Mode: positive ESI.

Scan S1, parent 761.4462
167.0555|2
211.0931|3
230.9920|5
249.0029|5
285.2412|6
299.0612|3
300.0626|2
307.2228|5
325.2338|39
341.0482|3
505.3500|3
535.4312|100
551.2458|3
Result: A weak lead: SQDG 28:0, C37H70O12S, [M+Na]+. Retention 710 s.
Peak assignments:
- 285.2412 C17H33O3+
- 307.2228 C17H32NaO3+
- 325.2338 C17H34NaO4+
- 535.4312 C31H60NaO5+

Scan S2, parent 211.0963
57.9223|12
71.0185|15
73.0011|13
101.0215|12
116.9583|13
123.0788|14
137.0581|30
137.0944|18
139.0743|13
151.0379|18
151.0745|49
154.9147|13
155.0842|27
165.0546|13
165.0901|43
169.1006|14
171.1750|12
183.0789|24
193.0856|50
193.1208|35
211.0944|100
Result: Ion formula probably C11H15O4+. Retention 951 s.

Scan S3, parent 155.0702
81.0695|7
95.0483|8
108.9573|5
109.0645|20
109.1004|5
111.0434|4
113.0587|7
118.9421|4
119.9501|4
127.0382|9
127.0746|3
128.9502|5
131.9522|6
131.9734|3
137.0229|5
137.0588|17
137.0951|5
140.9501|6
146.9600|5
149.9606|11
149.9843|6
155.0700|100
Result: Ion C8H11O3+, likely [M+H]+ of C8H10O3; structure open. Retention 956 s.
Peak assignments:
- 81.0695 C6H9+ (C2H2O3 lost)
- 95.0483 C6H7O+ (C2H4O2 lost)
- 109.0645 C7H9O+ (CH2O2 lost)
- 111.0434 C6H7O2+ (C2H4O lost)
- 113.0587 C6H9O2+ (C2H2O lost)
- 127.0382 C6H7O3+ (C2H4 lost)
- 127.0746 C7H11O2+ (CO lost)
- 137.0588 C8H9O2+ (H2O lost)
- 155.0700 precursor

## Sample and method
Source given for the study: environmental samples
MS platform: LTQ Orbitrap Elite
Sample: material: sea spray aerosol on filter
Study: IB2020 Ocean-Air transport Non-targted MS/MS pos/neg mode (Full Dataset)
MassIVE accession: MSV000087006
